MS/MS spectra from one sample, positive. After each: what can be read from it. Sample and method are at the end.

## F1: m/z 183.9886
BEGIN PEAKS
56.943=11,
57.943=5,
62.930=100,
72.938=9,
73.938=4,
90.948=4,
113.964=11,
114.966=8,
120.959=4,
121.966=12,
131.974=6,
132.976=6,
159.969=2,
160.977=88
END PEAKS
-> Likely inorganic or metal-containing ion. Confidence 0.65. The spectrum may be mixed. RT = 23 s Collision energy 57.

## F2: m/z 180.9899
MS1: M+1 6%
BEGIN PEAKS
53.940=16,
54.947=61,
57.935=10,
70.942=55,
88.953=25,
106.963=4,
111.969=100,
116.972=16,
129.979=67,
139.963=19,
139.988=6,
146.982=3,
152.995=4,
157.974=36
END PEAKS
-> Likely inorganic or metal-containing ion. Confidence 0.80. RT = 27 s Collision energy 57.

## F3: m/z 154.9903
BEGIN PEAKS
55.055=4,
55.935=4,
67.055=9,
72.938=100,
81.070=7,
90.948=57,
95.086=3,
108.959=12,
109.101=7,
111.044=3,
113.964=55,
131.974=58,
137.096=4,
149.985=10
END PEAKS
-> Likely inorganic or metal-containing ion. Confidence 0.80. RT = 27 s Collision energy 57.

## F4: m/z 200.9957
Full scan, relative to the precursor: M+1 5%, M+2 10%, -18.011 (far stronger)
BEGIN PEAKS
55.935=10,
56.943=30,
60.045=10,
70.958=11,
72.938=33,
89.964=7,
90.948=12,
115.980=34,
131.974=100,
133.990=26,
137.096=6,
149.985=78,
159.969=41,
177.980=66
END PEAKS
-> Likely inorganic or metal-containing ion. Confidence 0.80. RT = 27 s Collision energy 57.

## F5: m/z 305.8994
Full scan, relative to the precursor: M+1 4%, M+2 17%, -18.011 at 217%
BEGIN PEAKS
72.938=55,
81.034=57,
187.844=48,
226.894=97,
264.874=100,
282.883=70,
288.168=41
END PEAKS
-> Likely inorganic or metal-containing ion. Confidence 0.65. RT = 27 s Collision energy 57.

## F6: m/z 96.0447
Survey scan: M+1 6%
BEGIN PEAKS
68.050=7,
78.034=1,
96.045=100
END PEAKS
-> Ion C5H6NO+, likely [M+H]+ of C5H5NO; structure open. Confidence 0.88. RT = 28 s Collision energy 57.
Annotated peaks: 96.045: C5H6NO+ (precursor); 78.034: C5H4N+; 68.050: C4H6N+
Candidates for C5H5NO [M+H]+, with the chance of each: 26% 3-hydroxypyridine, Oc1cccnc1; 10% 4-Pyridinol, O=c1cc[nH]cc1; 64% other

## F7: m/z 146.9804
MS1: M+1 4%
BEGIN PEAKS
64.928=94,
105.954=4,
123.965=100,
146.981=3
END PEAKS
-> Likely inorganic or metal-containing ion. Confidence 0.80. RT = 30 s Collision energy 57.

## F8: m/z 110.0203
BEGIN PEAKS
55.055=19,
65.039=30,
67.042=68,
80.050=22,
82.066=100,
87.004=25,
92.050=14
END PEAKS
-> Probably not a sample metabolite as such: magnesium adduct ion, MgC2H4N3O+. This scan alone may not settle the call. Confidence 0.90. The spectrum may be mixed. RT = 30 s Collision energy 57.

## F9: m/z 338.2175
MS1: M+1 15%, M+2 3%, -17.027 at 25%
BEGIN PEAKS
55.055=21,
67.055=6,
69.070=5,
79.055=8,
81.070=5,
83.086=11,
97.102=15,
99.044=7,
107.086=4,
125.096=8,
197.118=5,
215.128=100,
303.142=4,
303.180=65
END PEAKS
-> Ion C15H32NO7+, likely [M+NH4]+ of C15H28O7; structure open. Confidence 0.96. RT = 31 s Collision energy 57.
Annotated peaks: 303.180: C15H27O6+; 125.096: C8H13O+; 107.086: C8H11+; 99.044: C5H7O2+; 97.102: C7H13+; 83.086: C6H11+; 81.070: C6H9+; 79.055: C6H7+; 69.070: C5H9+; 67.055: C5H7+; 55.055: C4H7+
Candidates for C15H28O7 [M+NH4]+, with the chance of each: 19% O=C(O)CCCCCCCC(=O)OCCOCCOCCO (in silico); 81% other

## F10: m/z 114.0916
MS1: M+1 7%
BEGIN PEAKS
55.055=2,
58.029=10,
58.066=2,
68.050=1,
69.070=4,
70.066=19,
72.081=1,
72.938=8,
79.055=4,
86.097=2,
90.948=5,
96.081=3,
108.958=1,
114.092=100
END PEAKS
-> Ion C6H12NO+, likely [M+H]+ of C6H11NO; structure open. Confidence 0.80. RT = 31 s Collision energy 57.
Annotated peaks: 114.092: C6H12NO+ (precursor); 96.081: C6H10N+; 86.097: C5H12N+; 79.055: C6H7+; 72.081: C4H10N+; 70.066: C4H8N+; 69.070: C5H9+; 68.050: C4H6N+; 58.066: C3H8N+; 58.029: C2H4NO+; 55.055: C4H7+

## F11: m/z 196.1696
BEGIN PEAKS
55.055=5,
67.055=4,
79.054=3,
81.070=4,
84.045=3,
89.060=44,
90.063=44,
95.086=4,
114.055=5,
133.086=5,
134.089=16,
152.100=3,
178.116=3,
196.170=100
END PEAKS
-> Ion formula probably C12H22NO+. The spectrum may be mixed. RT = 34 s Collision energy 57.

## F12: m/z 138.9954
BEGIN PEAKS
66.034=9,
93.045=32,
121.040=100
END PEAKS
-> Likely inorganic or metal-containing ion. This scan alone may not settle the call. Confidence 0.78. The spectrum may be mixed. RT = 37 s Collision energy 57.

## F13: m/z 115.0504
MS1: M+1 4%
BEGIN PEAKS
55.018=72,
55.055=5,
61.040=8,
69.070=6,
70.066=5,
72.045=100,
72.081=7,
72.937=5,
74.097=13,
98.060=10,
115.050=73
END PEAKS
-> Ion C4H7N2O2+, likely [M+H]+ of C4H6N2O2; structure open. Confidence 0.84. RT = 37 s Collision energy 57.
Annotated peaks: 115.050: C4H7N2O2+ (precursor); 72.045: C3H6NO+; 55.018: C3H3O+
Candidates for C4H6N2O2 [M+H]+, with the chance of each: 12% N-carbamoylprop-2-enamide, C=CC(=O)NC(N)=O; 7% 5,6-Dihydrouracil, O=C1CCNC(=O)N1; 81% other

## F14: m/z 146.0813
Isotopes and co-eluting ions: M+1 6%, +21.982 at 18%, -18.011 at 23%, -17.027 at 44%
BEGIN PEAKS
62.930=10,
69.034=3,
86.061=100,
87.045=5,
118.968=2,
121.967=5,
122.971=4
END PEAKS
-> [M+H]+ of C6H11NO3, probably 4-acetamidobutanoate, CC(=O)NCCCC(=O)O. Confidence 0.76. RT = 42 s Collision energy 57.
Annotated peaks: 87.045: C4H7O2+; 86.061: C4H8NO+
Candidates for C6H11NO3 [M+H]+, with the chance of each: 76% 4-acetamidobutanoate, CC(=O)NCCCC(=O)O; 24% other

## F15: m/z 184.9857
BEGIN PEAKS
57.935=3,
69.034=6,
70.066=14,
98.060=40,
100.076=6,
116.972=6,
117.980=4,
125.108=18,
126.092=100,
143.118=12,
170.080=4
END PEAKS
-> Likely inorganic or metal-containing ion. This scan alone may not settle the call. Confidence 0.78. The spectrum may be mixed. RT = 43 s Collision energy 57.

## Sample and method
Instrument: Thermo Q Exactive HF hybrid Orbitrap
Medium: Brain Heart Infusion
Run type: medium control
Material: bacterial growth medium
Sample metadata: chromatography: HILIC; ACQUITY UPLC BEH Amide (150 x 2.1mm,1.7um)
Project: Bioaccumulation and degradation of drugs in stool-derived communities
